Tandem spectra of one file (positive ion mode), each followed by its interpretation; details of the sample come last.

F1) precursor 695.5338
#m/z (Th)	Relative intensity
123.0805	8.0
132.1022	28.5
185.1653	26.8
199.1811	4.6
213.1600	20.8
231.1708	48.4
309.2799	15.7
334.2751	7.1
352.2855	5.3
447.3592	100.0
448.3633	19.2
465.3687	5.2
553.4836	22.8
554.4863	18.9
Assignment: Small ions: 132.1022 C6H14NO2+, 123.0805 C8H11O+. Formula: undetermined. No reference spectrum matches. tR 508 s.

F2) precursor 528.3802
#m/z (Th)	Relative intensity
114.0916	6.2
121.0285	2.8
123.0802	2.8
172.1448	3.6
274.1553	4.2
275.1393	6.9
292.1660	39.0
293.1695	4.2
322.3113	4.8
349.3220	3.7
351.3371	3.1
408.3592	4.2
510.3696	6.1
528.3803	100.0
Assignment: Ion formula probably C31H50N3O4+. Estimated probability 0.60. tR 513 s.
Peak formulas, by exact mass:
- 528.3803 C31H50N3O4+ (precursor)
- 510.3696 C31H48N3O3+ (loss of H2O)
- 408.3592 C24H46N3O2+
- 351.3371 C22H43N2O+
- 349.3220 C22H41N2O+
- 322.3113 C21H40NO+
- 292.1660 C15H22N3O3+
- 275.1393 C15H19N2O3+
- 274.1553 C15H20N3O2+
- 172.1448 C8H18N3O+
- 123.0802 C8H11O+
- 121.0285 C7H5O2+
- 114.0916 C6H12NO+

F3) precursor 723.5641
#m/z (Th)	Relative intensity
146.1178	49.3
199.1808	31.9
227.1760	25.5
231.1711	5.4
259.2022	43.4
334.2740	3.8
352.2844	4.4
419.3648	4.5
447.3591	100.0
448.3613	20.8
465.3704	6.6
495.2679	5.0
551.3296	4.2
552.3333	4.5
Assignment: Small ions: 146.1178 C7H16NO2+. Tentative formulas, best first: C38H80N2O8P+ (82% of fragment height). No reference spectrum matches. tR 516 s.

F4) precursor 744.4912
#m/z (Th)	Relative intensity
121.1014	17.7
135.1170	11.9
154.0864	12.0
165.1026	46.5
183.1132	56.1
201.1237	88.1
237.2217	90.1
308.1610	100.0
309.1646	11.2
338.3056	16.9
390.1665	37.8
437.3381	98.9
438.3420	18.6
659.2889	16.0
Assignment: Likely Nocardichelin A, CCCCCCCCCCCCCC=CC(=O)N(O)CCCCCNC(=O)CCC(=O)N(O)CCCCCNC(=O)C1COC(c2ccccc2O)=N1 or a close isomer (C40H65N5O8, [M+H]+). Estimated probability 0.71. tR 497 s.
Ranked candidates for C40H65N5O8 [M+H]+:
- Nocardichelin A, CCCCCCCCCCCCCC=CC(=O)N(O)CCCCCNC(=O)CCC(=O)N(O)CCCCCNC(=O)C1COC(c2ccccc2O)=N1 (71%)
- none of these (29%)
Peak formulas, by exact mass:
- 437.3381 C25H45N2O4+
- 390.1665 C19H24N3O6+
- 338.3056 C21H40NO2+
- 308.1610 C15H22N3O4+
- 237.2217 C16H29O+
- 201.1237 C9H17N2O3+
- 183.1132 C9H15N2O2+
- 165.1026 C9H13N2O+
- 154.0864 C8H12NO2+
- 135.1170 C10H15+
- 121.1014 C9H13+

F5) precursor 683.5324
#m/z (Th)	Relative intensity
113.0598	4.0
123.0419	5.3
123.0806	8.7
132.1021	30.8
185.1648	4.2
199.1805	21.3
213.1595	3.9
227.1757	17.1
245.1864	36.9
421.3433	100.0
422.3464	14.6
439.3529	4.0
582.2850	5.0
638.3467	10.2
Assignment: Ion formula probably C37H71N4O7+. Estimated probability 0.63. tR 510 s.
Peak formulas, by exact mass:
- 439.3529 C25H47N2O4+
- 421.3433 C25H45N2O3+
- 245.1864 C12H25N2O3+
- 227.1757 C12H23N2O2+
- 199.1805 C11H23N2O+
- 185.1648 C10H21N2O+
- 132.1021 C6H14NO2+
- 123.0806 C8H11O+

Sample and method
Organism: Streptomyces sp.
Mass spectrometer: Q Exactive
Sample metadata: time: 14 days; extract: methanol; material: culture extract; medium: ISP-2 agar; method: C18 reversed phase, positive mode DDA, Q Exactive
Study: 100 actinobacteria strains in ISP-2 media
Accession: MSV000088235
